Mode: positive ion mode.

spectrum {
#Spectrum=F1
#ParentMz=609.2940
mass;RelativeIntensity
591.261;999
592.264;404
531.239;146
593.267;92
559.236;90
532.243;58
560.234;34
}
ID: Reads as siloxane background ion. This scan alone may not settle the call. Confidence 0.87. Observed at 580 s.

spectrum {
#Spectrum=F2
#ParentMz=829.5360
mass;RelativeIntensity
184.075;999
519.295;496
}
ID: Reads as siloxane background ion. This scan alone may not settle the call. Confidence 0.93. Observed at 576 s.

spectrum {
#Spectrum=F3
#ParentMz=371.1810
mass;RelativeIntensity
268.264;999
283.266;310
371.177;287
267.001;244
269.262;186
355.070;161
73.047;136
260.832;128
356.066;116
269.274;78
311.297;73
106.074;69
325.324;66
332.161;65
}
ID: Reads as siloxane background ion. This scan alone may not settle the call. Confidence 0.93. Observed at 517 s.

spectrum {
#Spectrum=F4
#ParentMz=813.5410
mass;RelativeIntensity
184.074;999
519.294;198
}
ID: Reads as siloxane background ion. This scan alone may not settle the call. Confidence 0.93. Observed at 602 s.

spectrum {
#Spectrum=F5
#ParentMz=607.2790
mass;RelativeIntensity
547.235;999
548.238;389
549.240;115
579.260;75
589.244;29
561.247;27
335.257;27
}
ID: Reads as siloxane background ion. This scan alone may not settle the call. Confidence 0.93. Observed at 557 s.

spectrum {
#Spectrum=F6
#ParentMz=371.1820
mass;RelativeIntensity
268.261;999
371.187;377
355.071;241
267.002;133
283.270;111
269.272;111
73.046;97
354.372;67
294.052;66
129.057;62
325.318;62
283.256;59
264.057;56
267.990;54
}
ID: Reads as siloxane background ion. This scan alone may not settle the call. Confidence 0.93. Observed at 512 s.

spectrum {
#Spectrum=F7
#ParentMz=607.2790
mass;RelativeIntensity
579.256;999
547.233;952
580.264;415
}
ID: Reads as siloxane background ion. This scan alone may not settle the call. Confidence 0.93. Observed at 543 s.

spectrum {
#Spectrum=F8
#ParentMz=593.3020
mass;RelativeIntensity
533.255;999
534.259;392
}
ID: Reads as siloxane background ion. This scan alone may not settle the call. Confidence 0.90. Observed at 591 s.

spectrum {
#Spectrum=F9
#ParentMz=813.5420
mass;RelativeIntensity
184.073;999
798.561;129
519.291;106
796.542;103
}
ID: Reads as siloxane background ion. This scan alone may not settle the call. Confidence 0.93. Observed at 601 s.

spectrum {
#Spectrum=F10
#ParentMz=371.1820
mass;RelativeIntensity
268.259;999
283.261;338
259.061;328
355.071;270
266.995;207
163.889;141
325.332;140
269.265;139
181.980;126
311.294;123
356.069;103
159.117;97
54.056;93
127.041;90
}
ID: Reads as siloxane background ion. This scan alone may not settle the call. Confidence 0.93. Observed at 514 s.

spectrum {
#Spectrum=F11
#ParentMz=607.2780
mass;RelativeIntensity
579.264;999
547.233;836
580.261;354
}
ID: Reads as siloxane background ion. This scan alone may not settle the call. Confidence 0.93. Observed at 540 s.

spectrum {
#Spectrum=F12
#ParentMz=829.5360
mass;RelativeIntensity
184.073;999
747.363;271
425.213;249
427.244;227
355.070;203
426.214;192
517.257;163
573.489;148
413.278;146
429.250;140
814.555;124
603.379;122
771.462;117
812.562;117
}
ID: Reads as siloxane background ion. This scan alone may not settle the call. Confidence 0.93. Observed at 581 s.

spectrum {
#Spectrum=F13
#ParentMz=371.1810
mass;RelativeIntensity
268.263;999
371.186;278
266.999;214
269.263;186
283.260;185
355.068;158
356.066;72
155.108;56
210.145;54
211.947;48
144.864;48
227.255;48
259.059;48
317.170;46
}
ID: Reads as siloxane background ion. This scan alone may not settle the call. Confidence 0.93. Observed at 515 s.

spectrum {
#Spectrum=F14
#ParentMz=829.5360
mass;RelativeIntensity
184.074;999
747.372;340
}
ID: Reads as siloxane background ion. This scan alone may not settle the call. Confidence 0.93. Observed at 575 s.

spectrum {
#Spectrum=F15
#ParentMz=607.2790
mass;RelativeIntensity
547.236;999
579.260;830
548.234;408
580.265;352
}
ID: Reads as siloxane background ion. This scan alone may not settle the call. Confidence 0.93. Observed at 541 s.

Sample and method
Organism: Camellia sinensis
Material: green tea
Data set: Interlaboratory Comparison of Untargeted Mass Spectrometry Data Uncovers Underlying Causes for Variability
